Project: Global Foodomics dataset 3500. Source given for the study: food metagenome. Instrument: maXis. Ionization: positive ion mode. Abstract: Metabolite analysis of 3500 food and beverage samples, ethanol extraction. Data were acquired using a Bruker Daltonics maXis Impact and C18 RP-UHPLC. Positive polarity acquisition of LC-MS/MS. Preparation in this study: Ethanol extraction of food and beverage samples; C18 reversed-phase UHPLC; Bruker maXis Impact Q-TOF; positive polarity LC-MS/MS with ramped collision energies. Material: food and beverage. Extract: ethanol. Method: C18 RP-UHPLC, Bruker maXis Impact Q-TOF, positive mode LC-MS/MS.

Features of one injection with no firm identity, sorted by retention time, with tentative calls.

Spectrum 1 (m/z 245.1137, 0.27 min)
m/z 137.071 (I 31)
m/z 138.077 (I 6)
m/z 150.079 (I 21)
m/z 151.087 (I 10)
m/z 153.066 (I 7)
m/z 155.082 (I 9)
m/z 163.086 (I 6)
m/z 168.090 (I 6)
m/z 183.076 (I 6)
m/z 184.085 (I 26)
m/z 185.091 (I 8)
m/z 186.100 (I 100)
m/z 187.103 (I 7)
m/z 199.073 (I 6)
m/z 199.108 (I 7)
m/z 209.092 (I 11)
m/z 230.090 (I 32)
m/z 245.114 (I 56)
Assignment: [M+H]+ of C10H16N2O5, probably Palythine, COC1=C(NCC(=O)O)CC(O)(CO)CC1=N.
Structure candidates for C10H16N2O5 [M+H]+, most likely first: Palythine, COC1=C(NCC(=O)O)CC(O)(CO)CC1=N, p=0.81; not listed, p=0.19
Peaks: 245.114 precursor; 230.090 C9H14N2O5+•; 209.092 C10H13N2O3+ loss of 2 H2O; 199.108 C9H15N2O3+ loss of CH2O2; 184.085 C8H12N2O3+•; 183.076 C8H11N2O3+ loss of C2H6O2; 155.082 C7H11N2O2+ loss of C3H6O3; 153.066 C7H9N2O2+ loss of C3H8O3; 151.087 C8H11N2O+ loss of C2H6O4; 150.079 C8H10N2O+•; 137.071 C7H9N2O+

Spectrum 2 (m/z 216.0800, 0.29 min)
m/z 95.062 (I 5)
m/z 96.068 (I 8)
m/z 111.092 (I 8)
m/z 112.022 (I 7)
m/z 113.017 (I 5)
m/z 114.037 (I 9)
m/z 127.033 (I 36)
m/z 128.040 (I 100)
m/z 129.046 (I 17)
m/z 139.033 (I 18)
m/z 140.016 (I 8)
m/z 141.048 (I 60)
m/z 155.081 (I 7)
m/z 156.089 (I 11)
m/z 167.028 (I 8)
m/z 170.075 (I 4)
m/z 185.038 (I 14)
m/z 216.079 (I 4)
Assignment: Ion C8H14N3O2S+, likely [M+H]+ of C8H13N3O2S; structure open. Likely class: Carboxylic acids and derivatives.
Structure candidates for C8H13N3O2S [M+H]+, most likely first: Ovothiol B, CNC(Cc1c(S)ncn1C)C(=O)O, p=0.56; not listed, p=0.44
Peaks: 216.079 precursor; 185.038 C7H9N2O2S+ loss of CH5N; 170.075 C7H12N3S+ loss of CH2O2; 167.028 C7H7N2OS+ loss of CH7NO; 155.081 C7H11N2O2+ loss of CH3NS; 141.048 C6H9N2S+ loss of C2H5NO2; 139.033 C6H7N2S+ loss of C2H7NO2; 127.033 C5H7N2S+ loss of C3H7NO2; 114.037 C5H8NS+; 113.017 C4H5N2S+; 112.022 C5H6NS+; 111.092 C6H11N2+

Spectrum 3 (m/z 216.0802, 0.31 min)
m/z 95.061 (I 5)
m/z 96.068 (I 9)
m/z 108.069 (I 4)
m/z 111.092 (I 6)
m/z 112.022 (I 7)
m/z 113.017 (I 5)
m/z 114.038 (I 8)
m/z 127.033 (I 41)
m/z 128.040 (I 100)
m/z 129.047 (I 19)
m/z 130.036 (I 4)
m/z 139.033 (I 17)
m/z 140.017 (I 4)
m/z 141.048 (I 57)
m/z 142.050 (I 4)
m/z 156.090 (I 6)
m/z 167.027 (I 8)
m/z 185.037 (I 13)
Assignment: Ion C8H14N3O2S+, likely [M+H]+ of C8H13N3O2S; structure open. Likely class: Carboxylic acids and derivatives.
Structure candidates for C8H13N3O2S [M+H]+, most likely first: Ovothiol B, CNC(Cc1c(S)ncn1C)C(=O)O, p=0.56; not listed, p=0.44
Peaks: 185.037 C7H9N2O2S+ loss of CH5N; 167.027 C7H7N2OS+ loss of CH7NO; 141.048 C6H9N2S+ loss of C2H5NO2; 139.033 C6H7N2S+ loss of C2H7NO2; 127.033 C5H7N2S+ loss of C3H7NO2; 114.038 C5H8NS+; 113.017 C4H5N2S+; 112.022 C5H6NS+; 111.092 C6H11N2+; 95.061 C5H7N2+

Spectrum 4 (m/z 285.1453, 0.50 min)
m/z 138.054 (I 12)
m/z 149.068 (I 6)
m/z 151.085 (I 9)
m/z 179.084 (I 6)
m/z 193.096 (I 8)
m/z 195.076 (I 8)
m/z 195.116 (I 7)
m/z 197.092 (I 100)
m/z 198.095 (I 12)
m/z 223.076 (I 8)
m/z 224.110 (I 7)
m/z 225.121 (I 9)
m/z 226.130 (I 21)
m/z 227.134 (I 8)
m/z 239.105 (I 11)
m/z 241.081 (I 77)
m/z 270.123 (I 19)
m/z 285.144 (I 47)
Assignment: [M+H]+ of C13H20N2O5, probably Palythene, CC=CNC1=C(OC)C(=NCC(=O)O)CC(O)(CO)C1. Likely class: Carboxylic acids and derivatives. This scan alone may not settle the call.
Structure candidates for C13H20N2O5 [M+H]+, most likely first: Palythene, CC=CNC1=C(OC)C(=NCC(=O)O)CC(O)(CO)C1, p=0.72; not listed, p=0.28
Peaks: 285.144 precursor; 270.123 C12H18N2O5+•; 197.092 C9H13N2O3+ loss of C4H8O2; 195.076 C9H11N2O3+ loss of C4H10O2; 138.054 C7H8NO2+

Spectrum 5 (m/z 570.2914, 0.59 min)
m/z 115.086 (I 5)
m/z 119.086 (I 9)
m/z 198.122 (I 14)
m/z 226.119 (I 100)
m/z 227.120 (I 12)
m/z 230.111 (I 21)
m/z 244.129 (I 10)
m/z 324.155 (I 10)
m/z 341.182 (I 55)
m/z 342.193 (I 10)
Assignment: By mass alone: 119.086 C9H11+, 115.086 C5H11N2O+.

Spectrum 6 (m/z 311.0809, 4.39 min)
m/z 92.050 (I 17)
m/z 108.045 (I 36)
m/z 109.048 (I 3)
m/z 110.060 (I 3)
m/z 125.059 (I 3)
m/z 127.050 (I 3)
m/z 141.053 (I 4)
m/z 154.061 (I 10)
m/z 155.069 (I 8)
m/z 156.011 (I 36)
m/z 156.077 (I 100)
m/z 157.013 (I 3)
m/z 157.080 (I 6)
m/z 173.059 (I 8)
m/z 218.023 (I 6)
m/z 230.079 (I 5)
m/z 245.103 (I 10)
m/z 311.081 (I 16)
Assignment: [M+H]+ of C12H14N4O4S, probably Sulfadimethoxine, COc1cc(NS(=O)(=O)c2ccc(N)cc2)nc(OC)n1. Likely class: Benzene and substituted derivatives.
Structure candidates for C12H14N4O4S [M+H]+, most likely first: Sulfadimethoxine, COc1cc(NS(=O)(=O)c2ccc(N)cc2)nc(OC)n1, p=0.79; sulphamoprine, COc1cc(OC)nc(NS(=O)(=O)c2ccc(N)cc2)n1, p=0.09; Sulfadoxine, COc1ncnc(NS(=O)(=O)c2ccc(N)cc2)c1OC, p=0.05; not listed, p=0.07
Peaks: 311.081 precursor; 245.103 C12H13N4O2+ loss of H2O2S; 218.023 C6H8N3O4S+ loss of C6H7N; 156.077 C6H10N3O2+; 156.011 C6H6NO2S+; 154.061 C6H8N3O2+; 108.045 C6H6NO+; 92.050 C6H6N+

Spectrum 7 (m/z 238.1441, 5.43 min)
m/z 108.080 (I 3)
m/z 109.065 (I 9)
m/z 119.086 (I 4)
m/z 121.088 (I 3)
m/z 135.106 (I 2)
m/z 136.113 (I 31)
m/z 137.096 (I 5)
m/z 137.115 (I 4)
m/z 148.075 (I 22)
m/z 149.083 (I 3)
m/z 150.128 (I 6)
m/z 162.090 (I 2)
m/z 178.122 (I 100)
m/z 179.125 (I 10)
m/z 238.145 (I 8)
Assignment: Ion C13H20NO3+, likely [M+H]+ of C13H19NO3; structure open.
Peaks: 238.145 precursor; 178.122 C11H16NO+ loss of C2H4O2; 150.128 C10H16N+ loss of C3H4O3; 148.075 C9H10NO+ loss of C4H10O2; 137.096 C9H13O+; 136.113 C9H14N+; 119.086 C9H11+; 109.065 C7H9O+

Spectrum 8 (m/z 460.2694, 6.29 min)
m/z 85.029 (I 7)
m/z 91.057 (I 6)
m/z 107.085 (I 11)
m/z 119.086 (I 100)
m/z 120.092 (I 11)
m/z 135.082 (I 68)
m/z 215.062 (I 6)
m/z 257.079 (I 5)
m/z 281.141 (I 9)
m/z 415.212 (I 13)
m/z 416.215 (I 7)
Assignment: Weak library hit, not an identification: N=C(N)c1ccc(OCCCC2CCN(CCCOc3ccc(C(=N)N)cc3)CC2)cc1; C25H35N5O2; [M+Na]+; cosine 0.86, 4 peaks. Neutral losses: C2H7N to 415.212. By mass alone: 135.082 C9H11O+, 119.086 C9H11+, 85.029 C4H5O2+.

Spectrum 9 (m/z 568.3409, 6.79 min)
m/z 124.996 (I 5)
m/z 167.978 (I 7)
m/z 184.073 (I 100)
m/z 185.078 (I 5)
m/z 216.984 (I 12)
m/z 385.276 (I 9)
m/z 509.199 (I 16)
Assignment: Ion C30H51NO7P+, likely [M+H]+ of C30H50NO7P; structure open. Likely class: Glycerophospholipids.
Peaks: 184.073 C5H15NO4P+

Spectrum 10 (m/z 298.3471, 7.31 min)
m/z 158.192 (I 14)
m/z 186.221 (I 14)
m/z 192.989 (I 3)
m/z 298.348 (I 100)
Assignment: Ion formula C20H44N+; adduct and structure open.

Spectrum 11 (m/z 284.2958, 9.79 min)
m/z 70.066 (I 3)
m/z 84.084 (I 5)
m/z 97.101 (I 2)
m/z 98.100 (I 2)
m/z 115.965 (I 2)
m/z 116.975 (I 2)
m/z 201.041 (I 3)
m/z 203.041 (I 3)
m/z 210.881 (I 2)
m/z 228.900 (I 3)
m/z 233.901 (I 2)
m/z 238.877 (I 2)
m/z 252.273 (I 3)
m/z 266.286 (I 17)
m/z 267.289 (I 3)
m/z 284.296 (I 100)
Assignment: Ion formula C18H38NO+; adduct and structure open. This scan alone may not settle the call.

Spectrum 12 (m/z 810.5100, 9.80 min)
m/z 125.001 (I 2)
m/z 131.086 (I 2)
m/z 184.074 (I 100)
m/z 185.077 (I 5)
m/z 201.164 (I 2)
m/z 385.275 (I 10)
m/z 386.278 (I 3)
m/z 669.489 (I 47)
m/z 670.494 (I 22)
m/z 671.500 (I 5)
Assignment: Best ion formula, uncertain: C47H73NO8P+.
Peaks: 669.489 C45H65O4+; 385.275 C25H37O3+; 184.074 C5H15NO4P+

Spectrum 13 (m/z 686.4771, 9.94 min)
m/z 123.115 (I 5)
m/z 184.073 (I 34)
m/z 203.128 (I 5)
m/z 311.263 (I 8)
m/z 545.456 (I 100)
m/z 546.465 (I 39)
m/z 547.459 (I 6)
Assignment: Best ion formula, uncertain: C37H69NO8P+. Likely class: Glycerophospholipids.
Peaks: 546.465 C31H65NO4P+; 545.456 C35H61O4+; 203.128 C10H19O4+; 184.073 C5H15NO4P+

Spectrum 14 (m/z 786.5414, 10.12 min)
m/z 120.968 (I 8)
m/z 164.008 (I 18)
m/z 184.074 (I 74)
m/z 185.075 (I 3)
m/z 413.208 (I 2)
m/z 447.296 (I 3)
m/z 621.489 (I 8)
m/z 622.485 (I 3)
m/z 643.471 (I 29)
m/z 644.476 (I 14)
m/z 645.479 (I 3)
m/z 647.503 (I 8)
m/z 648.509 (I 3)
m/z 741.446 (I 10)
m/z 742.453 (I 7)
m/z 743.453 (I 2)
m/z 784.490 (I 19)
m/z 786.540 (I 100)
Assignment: Best ion formula, uncertain: C46H77NO7P+. This scan alone may not settle the call.
Peaks: 786.540 precursor; 184.074 C5H15NO4P+

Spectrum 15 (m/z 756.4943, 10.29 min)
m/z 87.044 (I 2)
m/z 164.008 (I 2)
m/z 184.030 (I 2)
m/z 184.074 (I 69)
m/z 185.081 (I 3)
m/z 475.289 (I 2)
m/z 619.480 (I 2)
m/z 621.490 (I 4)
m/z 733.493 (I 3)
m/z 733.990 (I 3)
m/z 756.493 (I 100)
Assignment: A weak lead: PE 34:1, C39H76NO8P, [M+K]+. This ion alone may not settle the call.
Peaks: 756.493 precursor; 185.081 C9H13O4+

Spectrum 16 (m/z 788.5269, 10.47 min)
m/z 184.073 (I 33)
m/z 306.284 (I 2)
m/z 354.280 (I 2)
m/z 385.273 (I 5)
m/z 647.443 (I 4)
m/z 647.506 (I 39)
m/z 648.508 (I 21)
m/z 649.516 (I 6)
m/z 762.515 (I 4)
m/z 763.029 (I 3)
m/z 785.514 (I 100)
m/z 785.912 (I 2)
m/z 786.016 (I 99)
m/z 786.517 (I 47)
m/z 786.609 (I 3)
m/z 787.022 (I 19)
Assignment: Ion formula C45H75NO8P+; adduct and structure open. Much of the strong signal is not assigned to this ion.

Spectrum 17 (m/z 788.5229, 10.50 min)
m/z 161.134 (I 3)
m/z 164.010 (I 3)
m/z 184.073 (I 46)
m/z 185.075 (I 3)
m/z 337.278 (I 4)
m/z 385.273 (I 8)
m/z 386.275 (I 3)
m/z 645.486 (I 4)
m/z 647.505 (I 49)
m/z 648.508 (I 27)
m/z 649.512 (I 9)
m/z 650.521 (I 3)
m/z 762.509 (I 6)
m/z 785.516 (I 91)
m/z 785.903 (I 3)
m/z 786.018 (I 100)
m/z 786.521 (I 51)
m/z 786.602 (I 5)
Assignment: Ion formula C45H75NO8P+; adduct and structure open. Much of the strong signal is not assigned to this ion.

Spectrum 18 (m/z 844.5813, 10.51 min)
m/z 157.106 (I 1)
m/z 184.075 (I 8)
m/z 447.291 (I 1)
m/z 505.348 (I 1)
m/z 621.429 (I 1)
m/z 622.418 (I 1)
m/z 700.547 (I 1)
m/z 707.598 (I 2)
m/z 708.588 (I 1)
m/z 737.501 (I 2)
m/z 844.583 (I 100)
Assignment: Best ion formula, uncertain: C47H84NNaO8P+. This ion alone may not settle the call.
Peaks: 844.583 precursor; 707.598 C45H80NaO4+; 447.291 C30H39O3+

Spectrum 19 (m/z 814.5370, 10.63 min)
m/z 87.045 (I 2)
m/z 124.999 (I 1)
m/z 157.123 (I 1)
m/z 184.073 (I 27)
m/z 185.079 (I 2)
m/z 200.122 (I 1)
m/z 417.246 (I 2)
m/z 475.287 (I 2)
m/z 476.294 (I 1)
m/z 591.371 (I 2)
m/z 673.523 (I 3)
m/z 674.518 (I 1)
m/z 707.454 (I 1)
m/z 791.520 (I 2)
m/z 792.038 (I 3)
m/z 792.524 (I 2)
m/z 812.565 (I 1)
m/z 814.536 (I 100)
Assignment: Ion formula C47H77NO8P+; adduct and structure open. Likely class: Glycerophospholipids. This scan alone may not settle the call.
Peaks: 814.536 precursor; 674.518 C44H68NO4+; 673.523 C45H69O4+; 476.294 C27H43NO4P+; 475.287 C31H39O4+; 184.073 C5H15NO4P+; 157.123 C9H17O2+; 87.045 C4H7O2+

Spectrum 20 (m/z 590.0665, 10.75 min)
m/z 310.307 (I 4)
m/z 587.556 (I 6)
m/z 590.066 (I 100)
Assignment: Likely inorganic or metal-containing ion. This scan alone may not settle the call.

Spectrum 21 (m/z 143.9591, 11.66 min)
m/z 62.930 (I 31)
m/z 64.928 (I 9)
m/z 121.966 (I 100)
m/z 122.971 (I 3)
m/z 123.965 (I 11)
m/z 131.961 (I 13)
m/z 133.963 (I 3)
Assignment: Likely inorganic or metal-containing ion.

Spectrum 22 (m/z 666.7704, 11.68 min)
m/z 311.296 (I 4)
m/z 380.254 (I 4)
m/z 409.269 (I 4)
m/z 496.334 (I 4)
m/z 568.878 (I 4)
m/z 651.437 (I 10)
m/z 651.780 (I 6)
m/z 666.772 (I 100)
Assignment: Likely inorganic or metal-containing ion. This scan alone may not settle the call.

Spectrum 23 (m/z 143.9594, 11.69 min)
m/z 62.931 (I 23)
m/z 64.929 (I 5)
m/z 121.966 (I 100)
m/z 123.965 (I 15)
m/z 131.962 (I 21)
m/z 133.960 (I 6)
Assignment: Likely inorganic or metal-containing ion.

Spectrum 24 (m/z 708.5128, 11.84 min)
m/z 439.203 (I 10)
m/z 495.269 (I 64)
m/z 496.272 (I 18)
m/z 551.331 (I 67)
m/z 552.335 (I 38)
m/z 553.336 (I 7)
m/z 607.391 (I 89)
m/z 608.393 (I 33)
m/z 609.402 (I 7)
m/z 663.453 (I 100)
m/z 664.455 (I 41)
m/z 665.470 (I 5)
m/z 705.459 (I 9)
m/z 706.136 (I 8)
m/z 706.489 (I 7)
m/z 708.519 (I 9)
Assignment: Tentative formulas, best first: C44H71NO4P+ (score 0.13, explains 66%). Neutral losses: C2H7N to 663.453.

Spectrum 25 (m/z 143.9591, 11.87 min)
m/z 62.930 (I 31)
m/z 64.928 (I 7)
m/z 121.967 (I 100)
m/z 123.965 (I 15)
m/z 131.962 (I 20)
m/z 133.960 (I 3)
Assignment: Likely inorganic or metal-containing ion.
